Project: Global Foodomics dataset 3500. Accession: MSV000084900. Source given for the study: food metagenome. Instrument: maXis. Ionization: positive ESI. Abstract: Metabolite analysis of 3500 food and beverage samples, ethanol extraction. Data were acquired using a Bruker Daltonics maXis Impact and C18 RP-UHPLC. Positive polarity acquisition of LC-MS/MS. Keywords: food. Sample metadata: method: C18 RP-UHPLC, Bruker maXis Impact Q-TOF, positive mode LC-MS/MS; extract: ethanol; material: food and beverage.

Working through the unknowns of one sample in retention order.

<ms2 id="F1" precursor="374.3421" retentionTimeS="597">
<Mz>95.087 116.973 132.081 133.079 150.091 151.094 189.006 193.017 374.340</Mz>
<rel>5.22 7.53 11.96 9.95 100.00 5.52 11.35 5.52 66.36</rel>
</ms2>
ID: Candidate ion formulas, none certain: C25H44NO+ (45% of fragment height). Top candidate: [M+H]+ of C25H43NO. If C25H44NO+: fragment formulas: 150.091 C9H12NO+, 132.081 C9H10N+. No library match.

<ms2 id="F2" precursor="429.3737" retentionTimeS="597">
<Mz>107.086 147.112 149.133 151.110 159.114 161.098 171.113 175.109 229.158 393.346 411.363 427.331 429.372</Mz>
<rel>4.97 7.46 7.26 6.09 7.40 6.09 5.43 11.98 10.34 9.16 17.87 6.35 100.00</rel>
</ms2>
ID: Ion formula probably C29H49O2+.

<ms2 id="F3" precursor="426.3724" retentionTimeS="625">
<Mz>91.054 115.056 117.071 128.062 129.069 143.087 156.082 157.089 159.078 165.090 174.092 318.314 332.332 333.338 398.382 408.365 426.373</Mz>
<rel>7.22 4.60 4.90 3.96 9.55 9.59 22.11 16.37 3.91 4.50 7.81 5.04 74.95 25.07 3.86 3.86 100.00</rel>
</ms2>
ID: Candidate ion formulas, none certain: C29H48NO+ (47% of fragment height). Top candidate: [M+H]+ of C29H47NO. If C29H48NO+: fragments: 332.332 C23H42N+, 318.314 C22H40N+, 129.069 C10H9+, 91.054 C7H7+. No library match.

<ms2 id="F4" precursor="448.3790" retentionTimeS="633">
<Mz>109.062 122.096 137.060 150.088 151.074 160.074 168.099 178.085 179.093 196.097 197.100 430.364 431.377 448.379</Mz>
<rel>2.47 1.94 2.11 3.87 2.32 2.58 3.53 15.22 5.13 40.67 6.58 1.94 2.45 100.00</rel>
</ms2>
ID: Ion formula probably C28H50NO3+. Another ion of the same compound would help confirm this. Estimated probability 0.50.
Peak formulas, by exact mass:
137.060 C8H9O2+
178.085 C10H12NO2+
179.093 C10H13NO2+•
196.097 C10H14NO3+
448.379 precursor

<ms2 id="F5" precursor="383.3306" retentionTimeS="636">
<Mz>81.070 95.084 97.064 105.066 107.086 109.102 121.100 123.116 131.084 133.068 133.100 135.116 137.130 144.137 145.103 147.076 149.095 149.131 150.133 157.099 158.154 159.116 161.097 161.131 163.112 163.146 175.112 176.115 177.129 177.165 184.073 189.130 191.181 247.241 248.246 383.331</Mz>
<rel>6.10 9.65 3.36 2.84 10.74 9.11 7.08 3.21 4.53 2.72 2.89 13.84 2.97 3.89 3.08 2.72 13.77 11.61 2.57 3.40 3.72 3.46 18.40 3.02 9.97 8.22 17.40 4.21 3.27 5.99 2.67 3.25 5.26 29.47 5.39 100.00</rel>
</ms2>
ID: Likely formula C27H42O ([M+H]+, ion C27H43O+). Class: Steroids and steroid derivatives. A better scan would help confirm this. Estimated probability 0.76.
Peak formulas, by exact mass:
81.070 C6H9+
97.064 C6H9O+
107.086 C8H11+
121.100 C9H13+
123.116 C9H15+
133.100 C10H13+
135.116 C10H15+
149.095 C10H13O+
149.131 C11H17+
159.116 C12H15+
161.131 C12H17+
163.112 C11H15O+
175.112 C12H15O+
247.241 C18H31+ (loss of C9H12O)
383.331 precursor
Chance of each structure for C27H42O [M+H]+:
3,5-cholestadien-7-one, CC(C)CCCC(C)C1CCC2C3C(=O)C=C4C=CCCC4(C)C3CCC12C, p=0.18
CC(C)CCCC(C)C1CCC2C3=CC=C4CC(=O)CCC4(C)C3CCC21C, p=0.16
something else, p=0.66

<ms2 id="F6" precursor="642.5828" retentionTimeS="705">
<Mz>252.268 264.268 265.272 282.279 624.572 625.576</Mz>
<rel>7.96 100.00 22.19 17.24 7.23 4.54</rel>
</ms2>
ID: Tentatively the lipid Cer 42:5;O2 (C42H75NO3, [M+H]+). Estimated probability 0.56.
Peak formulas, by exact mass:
252.268 C17H34N+
264.268 C18H34N+
282.279 C18H36NO+
624.572 C42H74NO2+ (loss of H2O)

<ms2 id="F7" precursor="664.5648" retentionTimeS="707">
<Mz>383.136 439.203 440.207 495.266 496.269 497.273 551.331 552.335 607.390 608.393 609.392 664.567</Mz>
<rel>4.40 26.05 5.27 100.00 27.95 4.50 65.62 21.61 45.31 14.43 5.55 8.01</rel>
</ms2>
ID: Ion formula C42H75NNaO3+; adduct and structure open. Another ion of the same compound would help confirm this. Much of the strong signal is not assigned to this ion.

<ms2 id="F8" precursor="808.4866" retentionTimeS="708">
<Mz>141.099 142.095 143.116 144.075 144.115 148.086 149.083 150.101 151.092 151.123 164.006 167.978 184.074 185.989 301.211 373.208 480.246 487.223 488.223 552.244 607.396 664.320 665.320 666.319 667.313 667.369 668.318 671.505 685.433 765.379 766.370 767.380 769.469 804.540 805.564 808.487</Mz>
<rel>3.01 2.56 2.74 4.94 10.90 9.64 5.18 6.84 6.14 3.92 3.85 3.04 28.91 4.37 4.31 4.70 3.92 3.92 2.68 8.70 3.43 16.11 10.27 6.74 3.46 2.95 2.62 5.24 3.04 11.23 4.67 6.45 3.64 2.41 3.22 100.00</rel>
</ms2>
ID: Small ions: 151.123 C9H15N2+, 148.086 C8H10N3+. No formula scored well. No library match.

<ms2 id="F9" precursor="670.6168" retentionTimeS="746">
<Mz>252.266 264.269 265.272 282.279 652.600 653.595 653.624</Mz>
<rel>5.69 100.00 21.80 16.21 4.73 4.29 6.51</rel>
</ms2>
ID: Candidate ion formulas, none certain: C44H80NO3+ (58% of fragment height). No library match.

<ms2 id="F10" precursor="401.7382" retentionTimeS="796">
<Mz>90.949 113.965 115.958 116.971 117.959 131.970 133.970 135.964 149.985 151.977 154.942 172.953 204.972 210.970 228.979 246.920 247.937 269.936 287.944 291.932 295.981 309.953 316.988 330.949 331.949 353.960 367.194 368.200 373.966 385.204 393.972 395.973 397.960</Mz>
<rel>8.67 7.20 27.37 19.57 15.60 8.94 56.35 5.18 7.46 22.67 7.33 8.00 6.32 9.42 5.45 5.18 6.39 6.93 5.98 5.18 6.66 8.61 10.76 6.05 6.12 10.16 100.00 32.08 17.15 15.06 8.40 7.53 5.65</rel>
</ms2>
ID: Reads as inorganic or metal-containing ion. Estimated probability 0.65.
